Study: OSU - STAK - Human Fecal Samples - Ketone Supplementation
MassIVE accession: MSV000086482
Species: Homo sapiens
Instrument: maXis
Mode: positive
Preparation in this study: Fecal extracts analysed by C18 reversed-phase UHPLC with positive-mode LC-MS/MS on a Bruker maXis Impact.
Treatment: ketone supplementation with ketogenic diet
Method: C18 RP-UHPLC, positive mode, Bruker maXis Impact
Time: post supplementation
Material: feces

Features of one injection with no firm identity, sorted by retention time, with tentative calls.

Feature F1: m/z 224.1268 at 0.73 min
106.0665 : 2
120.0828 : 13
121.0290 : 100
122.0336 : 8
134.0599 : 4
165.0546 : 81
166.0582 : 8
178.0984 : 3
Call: Ion C12H18NO3+, likely [M]+ of C12H18NO3; structure open.
Fragment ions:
  m/z 121.0290 C7H5O2+
  m/z 134.0599 C8H8NO+
  m/z 165.0546 C9H9O3+
Possible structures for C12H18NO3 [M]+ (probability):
  4-Hydroxybenzoylcholine, C[N+](C)(C)CCOC(=O)c1ccc(O)cc1 0.30
  other 0.70

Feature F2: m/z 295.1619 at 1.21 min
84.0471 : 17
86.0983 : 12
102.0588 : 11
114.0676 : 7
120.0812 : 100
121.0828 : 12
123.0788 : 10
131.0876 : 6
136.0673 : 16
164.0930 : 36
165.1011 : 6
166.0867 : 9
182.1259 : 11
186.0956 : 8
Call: No annotation.

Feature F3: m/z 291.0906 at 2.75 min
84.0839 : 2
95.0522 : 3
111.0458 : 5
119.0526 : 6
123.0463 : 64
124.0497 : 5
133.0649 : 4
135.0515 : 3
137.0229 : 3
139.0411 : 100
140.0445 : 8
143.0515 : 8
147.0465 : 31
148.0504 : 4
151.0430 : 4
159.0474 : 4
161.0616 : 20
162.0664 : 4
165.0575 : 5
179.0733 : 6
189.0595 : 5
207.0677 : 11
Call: Ranked ion formulas (unconfirmed): C13H15N4O2S+, score 0.55. The first would be C13H14N4O2S as [M+H]+. Assuming C13H15N4O2S+: fragment formulas: 147.0465 C6H11O2S+, 143.0515 C7H11OS+, 119.0526 C5H11OS+.

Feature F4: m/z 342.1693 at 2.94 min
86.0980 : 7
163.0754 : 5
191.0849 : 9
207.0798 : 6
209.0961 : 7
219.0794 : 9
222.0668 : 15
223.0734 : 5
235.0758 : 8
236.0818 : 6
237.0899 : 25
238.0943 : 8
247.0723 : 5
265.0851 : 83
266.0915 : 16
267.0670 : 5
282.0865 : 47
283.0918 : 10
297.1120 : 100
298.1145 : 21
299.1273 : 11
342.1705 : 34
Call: The ion is C20H24NO4+. Likely class: Aporphines.
Fragment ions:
  m/z 163.0754 C10H11O2+
  m/z 191.0849 C15H11+
  m/z 207.0798 C15H11O+
  m/z 209.0961 C15H13O+
  m/z 222.0668 C15H10O2+•
  m/z 237.0899 C16H13O2+
  m/z 265.0851 C17H13O3+
  m/z 297.1120 C18H17O4+
  m/z 299.1273 C18H19O4+
  m/z 342.1705 C20H24NO4+ precursor
Possible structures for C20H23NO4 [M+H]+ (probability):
  Magnoflorine, COc1cc2c3c(c1[O-])-c1c(ccc(OC)c1O)CC3[N+](C)(C)CC2 0.30
  other 0.70

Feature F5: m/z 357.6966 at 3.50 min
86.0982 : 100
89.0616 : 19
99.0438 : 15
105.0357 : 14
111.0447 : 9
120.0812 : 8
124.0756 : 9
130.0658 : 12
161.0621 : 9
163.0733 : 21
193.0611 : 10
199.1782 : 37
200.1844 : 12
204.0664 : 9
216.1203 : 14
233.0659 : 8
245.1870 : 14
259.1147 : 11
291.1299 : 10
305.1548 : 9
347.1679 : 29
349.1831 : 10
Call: By mass alone: 130.0658 C9H8N+, 120.0812 C8H10N+, 111.0447 C6H7O2+.

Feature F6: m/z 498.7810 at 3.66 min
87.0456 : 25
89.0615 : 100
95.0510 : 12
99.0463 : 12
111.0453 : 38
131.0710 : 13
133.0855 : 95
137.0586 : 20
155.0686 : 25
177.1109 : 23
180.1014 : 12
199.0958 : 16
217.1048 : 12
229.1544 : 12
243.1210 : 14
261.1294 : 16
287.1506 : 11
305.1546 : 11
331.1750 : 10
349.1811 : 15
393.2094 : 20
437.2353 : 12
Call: By mass alone: 131.0710 C6H11O3+.

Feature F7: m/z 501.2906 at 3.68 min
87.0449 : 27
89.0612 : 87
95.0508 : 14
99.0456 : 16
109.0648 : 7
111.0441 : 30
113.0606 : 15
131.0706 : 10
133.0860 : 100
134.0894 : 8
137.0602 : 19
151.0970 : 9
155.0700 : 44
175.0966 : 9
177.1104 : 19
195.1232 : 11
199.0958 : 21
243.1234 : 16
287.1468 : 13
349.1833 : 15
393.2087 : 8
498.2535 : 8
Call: By mass alone: 137.0602 C8H9O2+, 133.0860 C6H13O3+, 131.0706 C6H11O3+, 111.0441 C6H7O2+, 109.0648 C7H9O+.

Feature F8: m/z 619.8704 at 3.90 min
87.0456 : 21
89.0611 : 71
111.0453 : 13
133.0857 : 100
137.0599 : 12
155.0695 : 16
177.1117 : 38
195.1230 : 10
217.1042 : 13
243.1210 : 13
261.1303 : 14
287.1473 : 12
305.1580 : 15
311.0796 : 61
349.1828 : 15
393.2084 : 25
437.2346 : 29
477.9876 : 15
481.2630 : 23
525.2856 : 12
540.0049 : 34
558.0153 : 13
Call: Unknown.

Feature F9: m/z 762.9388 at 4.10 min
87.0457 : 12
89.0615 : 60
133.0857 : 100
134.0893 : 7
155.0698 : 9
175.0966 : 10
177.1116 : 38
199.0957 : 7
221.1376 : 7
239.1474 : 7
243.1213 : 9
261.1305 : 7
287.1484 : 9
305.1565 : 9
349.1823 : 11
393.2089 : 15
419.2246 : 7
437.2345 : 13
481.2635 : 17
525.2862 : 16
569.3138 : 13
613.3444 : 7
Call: No annotation.

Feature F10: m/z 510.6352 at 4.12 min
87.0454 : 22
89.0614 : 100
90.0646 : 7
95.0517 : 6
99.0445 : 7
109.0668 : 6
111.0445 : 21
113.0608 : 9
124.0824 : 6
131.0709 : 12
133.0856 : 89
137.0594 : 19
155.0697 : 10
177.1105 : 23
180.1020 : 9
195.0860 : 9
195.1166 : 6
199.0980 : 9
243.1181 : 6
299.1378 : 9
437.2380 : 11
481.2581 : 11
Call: By mass alone: 131.0709 C6H11O3+, 111.0445 C6H7O2+, 99.0445 C5H7O2+.

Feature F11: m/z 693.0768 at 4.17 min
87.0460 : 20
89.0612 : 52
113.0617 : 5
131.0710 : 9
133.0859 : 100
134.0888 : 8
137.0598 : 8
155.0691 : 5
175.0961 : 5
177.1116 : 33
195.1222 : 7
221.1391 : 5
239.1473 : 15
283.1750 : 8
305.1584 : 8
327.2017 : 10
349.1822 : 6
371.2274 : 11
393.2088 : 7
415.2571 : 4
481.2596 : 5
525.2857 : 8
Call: By mass alone: 133.0859 C6H13O3+, 131.0710 C6H11O3+.

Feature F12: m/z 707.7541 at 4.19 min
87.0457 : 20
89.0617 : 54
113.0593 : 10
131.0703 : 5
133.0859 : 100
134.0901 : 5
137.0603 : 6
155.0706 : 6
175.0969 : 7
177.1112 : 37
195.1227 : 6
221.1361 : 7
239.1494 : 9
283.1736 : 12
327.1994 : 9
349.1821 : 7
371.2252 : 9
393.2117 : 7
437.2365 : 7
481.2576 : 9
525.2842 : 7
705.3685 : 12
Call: By mass alone: 155.0706 C8H11O3+, 137.0603 C8H9O2+, 133.0859 C6H13O3+, 131.0703 C6H11O3+.

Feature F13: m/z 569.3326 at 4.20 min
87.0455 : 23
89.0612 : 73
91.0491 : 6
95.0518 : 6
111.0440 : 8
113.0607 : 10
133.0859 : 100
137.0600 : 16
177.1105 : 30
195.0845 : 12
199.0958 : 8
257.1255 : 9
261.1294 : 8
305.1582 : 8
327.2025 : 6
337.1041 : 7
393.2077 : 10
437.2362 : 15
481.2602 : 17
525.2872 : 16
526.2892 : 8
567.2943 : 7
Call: By mass alone: 133.0859 C6H13O3+, 111.0440 C6H7O2+.

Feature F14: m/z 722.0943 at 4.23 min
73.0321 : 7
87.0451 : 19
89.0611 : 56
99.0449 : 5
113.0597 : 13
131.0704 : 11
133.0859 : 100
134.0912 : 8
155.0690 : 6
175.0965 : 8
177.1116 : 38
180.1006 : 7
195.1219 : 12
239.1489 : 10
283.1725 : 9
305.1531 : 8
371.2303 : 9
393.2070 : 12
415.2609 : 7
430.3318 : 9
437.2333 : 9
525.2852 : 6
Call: By mass alone: 133.0859 C6H13O3+, 131.0704 C6H11O3+, 113.0597 C6H9O2+.

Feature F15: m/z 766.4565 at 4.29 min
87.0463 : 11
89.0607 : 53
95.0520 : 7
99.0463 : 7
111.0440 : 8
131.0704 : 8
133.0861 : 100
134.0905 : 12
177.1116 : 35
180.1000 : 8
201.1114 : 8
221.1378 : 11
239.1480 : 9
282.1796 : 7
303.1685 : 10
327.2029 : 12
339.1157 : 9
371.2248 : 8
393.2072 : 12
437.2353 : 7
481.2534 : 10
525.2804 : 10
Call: By mass alone: 133.0861 C6H13O3+, 131.0704 C6H11O3+, 111.0440 C6H7O2+.

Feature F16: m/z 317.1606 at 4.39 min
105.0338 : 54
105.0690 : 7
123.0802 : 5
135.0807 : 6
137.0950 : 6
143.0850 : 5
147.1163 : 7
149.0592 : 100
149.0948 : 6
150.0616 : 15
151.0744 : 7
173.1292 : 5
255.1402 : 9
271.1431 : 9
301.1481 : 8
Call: Ranked ion formulas (unconfirmed): C16H21N4O3+, score 0.71. The first would be C16H20N4O3 as [M+H]+. Assuming C16H21N4O3+: peaks explained: 173.1292 C8H17N2O2+, 151.0744 C9H11O2+, 149.0592 C9H9O2+, 147.1163 C11H15+, 143.0850 C11H11+, 135.0807 C9H11O+, 123.0802 C8H11O+, 105.0690 C8H9+, 105.0338 C7H5O+.

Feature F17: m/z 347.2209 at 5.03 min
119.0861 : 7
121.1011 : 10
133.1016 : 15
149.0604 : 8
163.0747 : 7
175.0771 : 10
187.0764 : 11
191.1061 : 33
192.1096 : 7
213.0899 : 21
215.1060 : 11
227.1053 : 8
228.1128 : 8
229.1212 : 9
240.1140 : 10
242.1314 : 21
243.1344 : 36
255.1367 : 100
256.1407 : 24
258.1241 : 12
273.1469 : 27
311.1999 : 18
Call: Best ion formula, uncertain: C21H31O4+. Some main peaks are unassigned, so the spectrum may be mixed.

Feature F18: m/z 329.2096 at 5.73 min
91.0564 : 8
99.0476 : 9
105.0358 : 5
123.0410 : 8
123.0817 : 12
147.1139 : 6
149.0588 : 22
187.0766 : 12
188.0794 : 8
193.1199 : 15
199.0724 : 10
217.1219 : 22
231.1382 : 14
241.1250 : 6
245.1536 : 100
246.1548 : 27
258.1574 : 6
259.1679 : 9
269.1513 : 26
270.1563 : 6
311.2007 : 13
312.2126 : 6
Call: Best ion formula, uncertain: C21H29O3+. A better scan would help confirm this.
Fragment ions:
  m/z 149.0588 C9H9O2+
  m/z 217.1219 C14H17O2+
  m/z 231.1382 C15H19O2+
  m/z 245.1536 C16H21O2+
  m/z 259.1679 C17H23O2+
  m/z 311.2007 C21H27O2+

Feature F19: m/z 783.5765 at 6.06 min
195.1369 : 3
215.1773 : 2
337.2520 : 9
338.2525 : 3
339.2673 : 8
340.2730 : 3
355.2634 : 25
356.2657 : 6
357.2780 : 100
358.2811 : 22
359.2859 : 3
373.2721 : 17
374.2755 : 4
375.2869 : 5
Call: Tentatively CC(CCC(=O)O)C1CCC2C3C(O)CC4CC(OC(=O)CCC(C)C5CCC6C7C(O)CC8CC(O)CCC8(C)C7CC(O)C56C)CCC4(C)C3CCC12C or a related isomer (C48H78O8, [M+H]+).
Fragment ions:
  m/z 337.2520 C24H33O+
  m/z 339.2673 C24H35O+
  m/z 355.2634 C24H35O2+
  m/z 357.2780 C24H37O2+
  m/z 373.2721 C24H37O3+
  m/z 375.2869 C24H39O3+
Possible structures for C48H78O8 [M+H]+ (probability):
  CC(CCC(=O)O)C1CCC2C3C(O)CC4CC(OC(=O)CCC(C)C5CCC6C7C(O)CC8CC(O)CCC8(C)C7CC(O)C56C)CCC4(C)C3CCC12C 0.38
  CC(CCC(=O)OC1CCC2(C)C(C1)CC(O)C1C2CC(O)C2(C)C(C(C)CCC(=O)O)CCC12)C1CCC2C3CCC4CC(O)CCC4(C)C3CC(O)C12C 0.10
  CC(CCC(=O)OC1CCC2(C)C(C1)CC(O)C1C2CC(O)C2(C)C(C(C)CCC(=O)O)CCC12)C1CCC2C3C(O)CC4CC(O)CCC4(C)C3CCC12C 0.07
  other 0.45

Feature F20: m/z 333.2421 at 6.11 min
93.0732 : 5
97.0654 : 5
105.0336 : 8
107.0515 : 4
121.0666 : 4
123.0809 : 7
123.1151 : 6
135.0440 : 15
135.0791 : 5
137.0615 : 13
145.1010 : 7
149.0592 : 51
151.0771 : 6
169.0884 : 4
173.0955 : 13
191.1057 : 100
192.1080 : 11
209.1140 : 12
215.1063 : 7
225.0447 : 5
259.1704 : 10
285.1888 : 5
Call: Ion C21H33O3+, likely [M+H]+ of C21H32O3; structure open.
Fragment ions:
  m/z 97.0654 C6H9O+
  m/z 105.0336 C7H5O+
  m/z 123.0809 C8H11O+
  m/z 135.0440 C8H7O2+
  m/z 145.1010 C11H13+
  m/z 149.0592 C9H9O2+
  m/z 173.0955 C12H13O+
  m/z 191.1057 C12H15O2+
  m/z 259.1704 C17H23O2+
Possible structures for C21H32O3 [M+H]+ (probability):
  CCC(O)CCc1cc(O)c(CC=C(C)CCC=C(C)C)c(O)c1 (in silico) 0.09
  CC(C)=CCCC(C)=CCc1c(O)cc(CCCCCO)cc1O 0.05
  CCC(O)CCc1cc(O)c2c(c1)OC1(C)CCCC(C)(C)C1C2 (in silico) 0.03
  other 0.83

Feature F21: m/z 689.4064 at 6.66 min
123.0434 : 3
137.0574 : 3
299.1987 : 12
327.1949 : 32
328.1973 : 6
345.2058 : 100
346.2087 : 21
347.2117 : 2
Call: Possibly a dimer of the ion at 345.2058.

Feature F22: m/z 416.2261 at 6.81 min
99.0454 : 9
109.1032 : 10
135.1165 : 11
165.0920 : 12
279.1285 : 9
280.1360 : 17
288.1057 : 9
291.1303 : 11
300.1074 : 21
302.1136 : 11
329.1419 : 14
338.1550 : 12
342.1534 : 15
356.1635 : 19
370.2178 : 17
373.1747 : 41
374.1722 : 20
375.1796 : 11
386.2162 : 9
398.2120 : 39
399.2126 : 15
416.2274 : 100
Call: Losses from the precursor: CH2O to 386.2162. By mass alone: 135.1165 C10H15+.
